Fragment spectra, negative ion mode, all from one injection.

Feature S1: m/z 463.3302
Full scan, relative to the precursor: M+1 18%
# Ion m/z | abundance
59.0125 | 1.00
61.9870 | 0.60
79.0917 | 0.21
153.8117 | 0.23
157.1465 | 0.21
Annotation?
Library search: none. Candidate ion formulas, none certain: C25H43N4O4-, score 0.10. tR 521 s. CE 24.

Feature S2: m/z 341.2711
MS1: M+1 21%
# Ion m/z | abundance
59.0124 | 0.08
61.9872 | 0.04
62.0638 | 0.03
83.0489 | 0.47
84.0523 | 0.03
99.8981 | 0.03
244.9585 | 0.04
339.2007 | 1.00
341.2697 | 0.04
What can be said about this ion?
Best ion formula, uncertain: C20H37O4-. tR 521 s. CE 24.

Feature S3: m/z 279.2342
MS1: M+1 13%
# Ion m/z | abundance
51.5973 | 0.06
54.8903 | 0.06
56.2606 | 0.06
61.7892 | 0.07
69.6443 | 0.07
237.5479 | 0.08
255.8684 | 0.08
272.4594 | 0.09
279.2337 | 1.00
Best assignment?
Ion formula C18H31O2-; adduct and structure open. A better scan would help confirm this. tR 522 s. CE 24.

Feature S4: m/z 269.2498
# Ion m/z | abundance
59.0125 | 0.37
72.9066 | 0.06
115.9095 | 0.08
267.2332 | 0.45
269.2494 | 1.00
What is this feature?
Ion formula C17H33O2-; adduct and structure open. The spectrum may be mixed. tR 522 s. CE 24.

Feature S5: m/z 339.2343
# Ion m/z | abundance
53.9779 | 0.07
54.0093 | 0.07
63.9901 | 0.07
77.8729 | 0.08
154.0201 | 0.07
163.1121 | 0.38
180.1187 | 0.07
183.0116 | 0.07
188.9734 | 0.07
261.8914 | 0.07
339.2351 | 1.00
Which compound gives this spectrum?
Best ion formula, uncertain: C23H31O2-. A better scan would help confirm this. The spectrum may be mixed. tR 524 s. CE 24.

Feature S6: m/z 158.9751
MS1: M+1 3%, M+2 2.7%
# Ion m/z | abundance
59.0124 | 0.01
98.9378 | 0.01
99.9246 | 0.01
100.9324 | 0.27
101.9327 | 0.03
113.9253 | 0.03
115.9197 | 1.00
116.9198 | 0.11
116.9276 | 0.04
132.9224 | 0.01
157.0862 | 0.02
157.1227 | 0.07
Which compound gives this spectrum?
Likely inorganic or metal-containing ion. Confidence 0.80. tR 524 s. CE 24.

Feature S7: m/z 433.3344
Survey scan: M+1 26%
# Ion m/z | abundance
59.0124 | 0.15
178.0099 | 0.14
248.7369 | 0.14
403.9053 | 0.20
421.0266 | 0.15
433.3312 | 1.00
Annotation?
Best ion formula, uncertain: C27H45O4-. A better scan would help confirm this. tR 527 s. CE 24.

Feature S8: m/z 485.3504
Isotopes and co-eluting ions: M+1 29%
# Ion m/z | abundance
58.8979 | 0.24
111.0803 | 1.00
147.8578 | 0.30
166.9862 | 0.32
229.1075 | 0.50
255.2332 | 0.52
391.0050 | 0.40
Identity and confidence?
Ion formula C27H49O7-; adduct and structure open. Class: Glycerolipids. A better scan would help confirm this. Confidence 0.97. tR 528 s. CE 24.

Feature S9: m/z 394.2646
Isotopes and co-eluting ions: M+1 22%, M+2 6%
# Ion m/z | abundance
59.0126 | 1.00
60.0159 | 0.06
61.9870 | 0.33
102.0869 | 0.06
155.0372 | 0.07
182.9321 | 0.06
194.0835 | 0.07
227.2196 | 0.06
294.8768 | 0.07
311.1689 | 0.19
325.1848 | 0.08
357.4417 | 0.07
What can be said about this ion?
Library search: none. Candidate ion formulas, none certain: C19H40NO5S-, score 0.27. tR 530 s. CE 24.

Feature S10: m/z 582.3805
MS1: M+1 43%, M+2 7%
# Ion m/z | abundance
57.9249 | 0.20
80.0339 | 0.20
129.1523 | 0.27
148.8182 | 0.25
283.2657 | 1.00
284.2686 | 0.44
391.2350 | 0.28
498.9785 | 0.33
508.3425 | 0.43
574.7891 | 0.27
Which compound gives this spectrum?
Tentatively the lipid LPC 18:0 (C26H54NO7P, [M+CH3COO]-). tR 531 s. CE 24.

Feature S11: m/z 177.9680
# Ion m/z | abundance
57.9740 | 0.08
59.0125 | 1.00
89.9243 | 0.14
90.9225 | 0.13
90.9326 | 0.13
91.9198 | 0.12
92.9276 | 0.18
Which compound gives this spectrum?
Likely inorganic or metal-containing ion. Confidence 0.80. tR 532 s. CE 24.

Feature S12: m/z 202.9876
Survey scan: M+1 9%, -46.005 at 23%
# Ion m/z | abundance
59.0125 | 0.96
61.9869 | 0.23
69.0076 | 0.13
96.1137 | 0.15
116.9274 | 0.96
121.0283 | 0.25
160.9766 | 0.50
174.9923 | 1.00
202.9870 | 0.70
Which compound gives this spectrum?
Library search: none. No formula scored well. Losses from the precursor: CO to 174.9923, C2H2O to 160.9766. tR 533 s. CE 24.

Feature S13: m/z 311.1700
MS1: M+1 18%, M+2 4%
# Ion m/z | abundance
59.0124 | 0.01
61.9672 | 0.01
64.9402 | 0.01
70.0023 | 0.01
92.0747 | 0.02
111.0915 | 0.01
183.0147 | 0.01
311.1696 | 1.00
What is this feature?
Best ion formula, uncertain: C17H27O3S-. A better scan would help confirm this. tR 537 s. CE 24.

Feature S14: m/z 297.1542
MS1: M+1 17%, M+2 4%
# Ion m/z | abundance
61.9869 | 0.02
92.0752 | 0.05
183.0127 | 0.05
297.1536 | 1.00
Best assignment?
Ion formula C16H25O3S-; adduct and structure open. tR 538 s. CE 24.

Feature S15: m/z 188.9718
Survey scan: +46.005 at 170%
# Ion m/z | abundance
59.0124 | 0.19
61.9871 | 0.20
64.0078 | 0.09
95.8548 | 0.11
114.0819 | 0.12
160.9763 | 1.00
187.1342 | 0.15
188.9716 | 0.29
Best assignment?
Likely inorganic or metal-containing ion. A better scan would help confirm this. Confidence 0.77. tR 541 s. CE 24.

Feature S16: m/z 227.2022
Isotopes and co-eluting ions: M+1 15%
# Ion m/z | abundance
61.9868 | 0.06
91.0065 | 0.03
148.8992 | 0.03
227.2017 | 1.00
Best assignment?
Ion formula C14H27O2-; adduct and structure open. A better scan would help confirm this. tR 543 s. CE 24.

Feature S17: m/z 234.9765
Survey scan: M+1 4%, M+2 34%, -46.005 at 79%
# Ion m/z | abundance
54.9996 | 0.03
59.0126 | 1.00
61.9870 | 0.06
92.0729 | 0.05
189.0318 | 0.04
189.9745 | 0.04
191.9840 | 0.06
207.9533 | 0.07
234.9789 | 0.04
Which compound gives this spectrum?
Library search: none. Candidate ion formulas, none certain: C6H4ClN2O6-, score 0.73. tR 544 s. CE 24.

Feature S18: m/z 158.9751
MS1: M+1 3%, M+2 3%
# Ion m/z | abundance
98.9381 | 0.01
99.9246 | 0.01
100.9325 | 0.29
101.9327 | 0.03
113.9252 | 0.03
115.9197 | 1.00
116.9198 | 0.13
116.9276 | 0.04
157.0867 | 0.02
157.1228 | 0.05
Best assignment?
Likely inorganic or metal-containing ion. Confidence 0.80. tR 545 s. CE 24.

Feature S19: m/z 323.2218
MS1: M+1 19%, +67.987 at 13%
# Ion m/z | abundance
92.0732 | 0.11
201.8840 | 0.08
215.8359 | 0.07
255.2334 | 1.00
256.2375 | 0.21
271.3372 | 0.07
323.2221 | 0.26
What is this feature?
Best ion formula, uncertain: C17H32NaO4-. This ion alone may not settle the call. Confidence 0.88. tR 546 s. CE 24.

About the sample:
Organism: Homo sapiens
Acquired on: Thermo Q Exactive Orbitrap
This injection: strain: K562; genotype: IFITM3 overexpression; material: cultured cells; chromatography: Reversed phase; ACQUITY UPLC HSS T3 (150 x 2.1mm,1.8um); group: K562 Oe-IFITM3
Title: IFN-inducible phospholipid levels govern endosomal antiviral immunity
